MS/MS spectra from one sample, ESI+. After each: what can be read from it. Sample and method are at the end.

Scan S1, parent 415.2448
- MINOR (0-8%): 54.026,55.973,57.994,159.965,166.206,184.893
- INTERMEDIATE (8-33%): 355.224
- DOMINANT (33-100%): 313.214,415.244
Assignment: Best ion formula, uncertain: C23H36NaO5+. Retention time: 869 s.
Peak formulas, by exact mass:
  313.214 C19H30NaO2+
  355.224 C21H32NaO3+ (C2H4O2 lost)
  415.244 C23H36NaO5+ precursor
Structure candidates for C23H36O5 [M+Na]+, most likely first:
  CC(=O)OC1(OC(C)=O)CCC2(C)C(C1)C(O)CC1C3CCCC3(C)CCC12 6%
  COC(=O)CC1(C)CCC2(O1)C(C)=CC(OC(C)=O)C1C(C)(C)CCCC12C (in silico) 5%
  other 89%

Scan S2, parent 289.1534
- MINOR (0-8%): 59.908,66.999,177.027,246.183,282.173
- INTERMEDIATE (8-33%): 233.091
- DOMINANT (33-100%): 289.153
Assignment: [M+Na]+ of C12H27O4P, probably Triisobutyl phosphate, CC(C)COP(=O)(OCC(C)C)OCC(C)C. Retention time: 870 s.

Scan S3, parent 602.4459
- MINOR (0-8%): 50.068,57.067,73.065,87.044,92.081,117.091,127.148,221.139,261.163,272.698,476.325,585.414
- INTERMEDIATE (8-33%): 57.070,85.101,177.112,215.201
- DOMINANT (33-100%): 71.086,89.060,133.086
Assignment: Tentatively CCCCCCCCCOCCOCCOCCOCCOCCOCCOCCOCCOCCOCCO (C29H60O11, [M+NH4]+). Class: Organooxygen compounds. Retention time: 873 s.
Peak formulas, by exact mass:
  57.070 C4H9+
  71.086 C5H11+
  85.101 C6H13+
  87.044 C4H7O2+
  89.060 C4H9O2+
  117.091 C6H13O2+
  127.148 C9H19+
  133.086 C6H13O3+
  177.112 C8H17O4+
  215.201 C13H27O2+
Structure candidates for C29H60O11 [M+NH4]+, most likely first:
  CCCCCCCCCOCCOCCOCCOCCOCCOCCOCCOCCOCCOCCO 59%
  other 41%

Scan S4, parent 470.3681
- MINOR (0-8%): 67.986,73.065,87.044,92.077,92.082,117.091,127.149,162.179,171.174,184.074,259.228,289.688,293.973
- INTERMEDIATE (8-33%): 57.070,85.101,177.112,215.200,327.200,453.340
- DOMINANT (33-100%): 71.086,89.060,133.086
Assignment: Tentatively CCCCCCCCCOCCOCCOCCOCCOCCOCCOCCO (C23H48O8, [M+NH4]+). Retention time: 874 s.
Peak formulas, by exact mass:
  57.070 C4H9+
  71.086 C5H11+
  73.065 C4H9O+
  85.101 C6H13+
  87.044 C4H7O2+
  89.060 C4H9O2+
  117.091 C6H13O2+
  127.149 C9H19+
  133.086 C6H13O3+
  171.174 C11H23O+
  177.112 C8H17O4+
  215.200 C13H27O2+
  327.200 C14H31O8+
Structure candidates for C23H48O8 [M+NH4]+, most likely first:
  CCCCCCCCCOCCOCCOCCOCCOCCOCCOCCO 60%
  other 40%

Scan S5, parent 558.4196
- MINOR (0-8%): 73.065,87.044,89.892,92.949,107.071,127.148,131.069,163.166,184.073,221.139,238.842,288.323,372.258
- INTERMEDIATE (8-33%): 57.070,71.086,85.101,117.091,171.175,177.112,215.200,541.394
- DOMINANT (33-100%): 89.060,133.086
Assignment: Tentatively CCCCCCCCCOCCOCCOCCOCCOCCOCCOCCOCCOCCO (C27H56O10, [M+NH4]+). Retention time: 874 s.
Peak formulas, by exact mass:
  57.070 C4H9+
  71.086 C5H11+
  73.065 C4H9O+
  85.101 C6H13+
  87.044 C4H7O2+
  89.060 C4H9O2+
  107.071 C4H11O3+
  117.091 C6H13O2+
  127.148 C9H19+
  131.069 C6H11O3+
  133.086 C6H13O3+
  171.175 C11H23O+
  177.112 C8H17O4+
  215.200 C13H27O2+
  221.139 C10H21O5+
  541.394 C27H57O10+ (NH3 lost)
Structure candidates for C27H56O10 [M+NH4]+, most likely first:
  CCCCCCCCCOCCOCCOCCOCCOCCOCCOCCOCCOCCO 52%
  other 48%

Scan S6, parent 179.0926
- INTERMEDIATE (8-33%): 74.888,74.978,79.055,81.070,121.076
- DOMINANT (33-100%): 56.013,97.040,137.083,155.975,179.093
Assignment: C8H11N4O+; most likely C8H10N4O as [M+H]+. No structure assigned. Retention time: 880 s.
Peak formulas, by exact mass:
  56.013 C2H2NO+
  79.055 C6H7+
  81.070 C6H9+ (C2H2N4O lost)
  97.040 C4H5N2O+ (C4H6N2 lost)
  121.076 C7H9N2+ (CH2N2O lost)
  137.083 C6H9N4+ (C2H2O lost)
  179.093 C8H11N4O+ precursor

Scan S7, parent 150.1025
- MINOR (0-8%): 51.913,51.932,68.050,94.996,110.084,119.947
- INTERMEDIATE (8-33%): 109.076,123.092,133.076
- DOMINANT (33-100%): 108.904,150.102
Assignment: The ion is C8H12N3+. Retention time: 881 s.

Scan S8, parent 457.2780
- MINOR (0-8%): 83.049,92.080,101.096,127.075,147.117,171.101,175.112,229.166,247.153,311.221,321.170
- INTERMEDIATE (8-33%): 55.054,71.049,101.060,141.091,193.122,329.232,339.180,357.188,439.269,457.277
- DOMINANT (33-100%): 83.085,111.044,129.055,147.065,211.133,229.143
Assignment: Best ion formula, uncertain: C24H41O8+. Retention time: 882 s.
Peak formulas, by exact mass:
  55.054 C4H7+
  71.049 C4H7O+
  83.085 C6H11+
  101.060 C5H9O2+
  101.096 C6H13O+
  111.044 C6H7O2+
  129.055 C6H9O3+
  141.091 C8H13O2+
  147.065 C6H11O4+
  147.117 C11H15+
  175.112 C12H15O+
  193.122 C12H17O2+
  211.133 C12H19O3+
  229.143 C12H21O4+
  311.221 C18H31O4+
  329.232 C18H33O5+
  339.180 C18H27O6+
  439.269 C24H39O7+ (H2O lost)
  457.277 C24H41O8+ precursor

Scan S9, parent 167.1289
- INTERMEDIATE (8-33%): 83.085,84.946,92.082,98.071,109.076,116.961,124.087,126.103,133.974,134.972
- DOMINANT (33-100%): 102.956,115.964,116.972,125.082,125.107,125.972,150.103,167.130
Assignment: The ion is C8H15N4+. Retention time: 886 s.

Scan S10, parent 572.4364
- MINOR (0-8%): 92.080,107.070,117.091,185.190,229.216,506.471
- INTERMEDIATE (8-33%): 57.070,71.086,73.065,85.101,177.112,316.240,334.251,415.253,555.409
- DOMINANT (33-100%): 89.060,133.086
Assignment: [M+NH4]+ of C28H58O10; a weak lead is CCCCCCCCCCOCCOCCOCCOCCOCCOCCOCCOCCOCCO or something close to it. Retention time: 892 s.
Peak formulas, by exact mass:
  57.070 C4H9+
  71.086 C5H11+
  73.065 C4H9O+
  85.101 C6H13+
  89.060 C4H9O2+
  107.070 C4H11O3+
  117.091 C6H13O2+
  133.086 C6H13O3+
  177.112 C8H17O4+
  185.190 C12H25O+
  229.216 C14H29O2+
  415.253 C18H39O10+
  555.409 C28H59O10+ (NH3 lost)
Structure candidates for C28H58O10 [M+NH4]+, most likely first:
  CCCCCCCCCCOCCOCCOCCOCCOCCOCCOCCOCCOCCO 52%
  CC(C)CCCCCCCOCCOCCOCCOCCOCCOCCOCCOCCOCCO 4%
  other 44%

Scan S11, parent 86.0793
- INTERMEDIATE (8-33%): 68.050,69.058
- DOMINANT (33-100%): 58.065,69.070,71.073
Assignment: Best ion formula, uncertain: C4H9N2+. What was isolated is the M+1 isotope of that ion. Retention time: 896 s.

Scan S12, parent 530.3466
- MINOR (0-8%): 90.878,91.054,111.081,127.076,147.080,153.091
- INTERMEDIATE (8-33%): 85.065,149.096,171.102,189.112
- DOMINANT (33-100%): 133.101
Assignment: C31H48NO6+; most likely C31H44O6 as [M+NH4]+. No structure assigned. Class: Benzene and substituted derivatives. Retention time: 897 s.
Peak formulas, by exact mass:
  85.065 C5H9O+
  111.081 C7H11O+
  133.101 C10H13+
  147.080 C10H11O+
  149.096 C10H13O+
  153.091 C9H13O2+
  171.102 C9H15O3+
  189.112 C9H17O4+

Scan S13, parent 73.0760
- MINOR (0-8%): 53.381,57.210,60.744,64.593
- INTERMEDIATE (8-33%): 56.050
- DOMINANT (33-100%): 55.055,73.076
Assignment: C3H9N2+; most likely C3H8N2 as [M+H]+. No structure assigned. Retention time: 902 s.

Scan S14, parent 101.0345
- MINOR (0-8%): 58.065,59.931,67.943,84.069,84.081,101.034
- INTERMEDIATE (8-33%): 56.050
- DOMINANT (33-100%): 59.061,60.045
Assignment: Best ion formula, uncertain: C3H5N2O2+. Some main peaks are unassigned, so the spectrum may be mixed. Retention time: 904 s.

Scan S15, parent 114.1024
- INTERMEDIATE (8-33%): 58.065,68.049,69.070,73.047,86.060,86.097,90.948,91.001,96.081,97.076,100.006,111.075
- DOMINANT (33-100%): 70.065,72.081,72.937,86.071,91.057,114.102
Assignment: C5H12N3+; most likely C5H11N3 as [M+H]+. No structure assigned. Retention time: 909 s.

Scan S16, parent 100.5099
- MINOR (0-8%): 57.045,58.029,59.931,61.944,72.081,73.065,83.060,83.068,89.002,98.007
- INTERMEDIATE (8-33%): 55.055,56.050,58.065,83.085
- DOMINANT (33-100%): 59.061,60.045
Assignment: Formula: undetermined. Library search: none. Retention time: 913 s.

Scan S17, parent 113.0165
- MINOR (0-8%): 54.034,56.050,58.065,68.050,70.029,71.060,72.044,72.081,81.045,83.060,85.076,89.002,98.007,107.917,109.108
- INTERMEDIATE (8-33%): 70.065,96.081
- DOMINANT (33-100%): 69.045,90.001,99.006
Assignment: Formula: undetermined. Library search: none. Retention time: 916 s.

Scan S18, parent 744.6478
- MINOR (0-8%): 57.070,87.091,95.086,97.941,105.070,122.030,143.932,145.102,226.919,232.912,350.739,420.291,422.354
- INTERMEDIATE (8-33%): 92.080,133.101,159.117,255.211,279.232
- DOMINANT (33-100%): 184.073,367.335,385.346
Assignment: Fragments with one fitting formula: 159.117 C12H15+, 145.102 C11H13+, 133.101 C10H13+, 105.070 C8H9+, 95.086 C7H11+, 57.070 C4H9+. Formula: undetermined. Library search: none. Retention time: 921 s.

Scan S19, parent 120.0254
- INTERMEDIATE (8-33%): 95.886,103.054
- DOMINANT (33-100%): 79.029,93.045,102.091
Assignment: Formula: undetermined. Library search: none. Retention time: 925 s.

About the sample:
Source: Homo sapiens
Extract: lyophilized
Treatment: omnivore diet
Method: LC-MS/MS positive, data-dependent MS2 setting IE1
Material: stool
Dataset: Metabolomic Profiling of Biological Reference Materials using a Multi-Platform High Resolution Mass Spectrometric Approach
Keywords: Metabolomics, Biofluid
MassIVE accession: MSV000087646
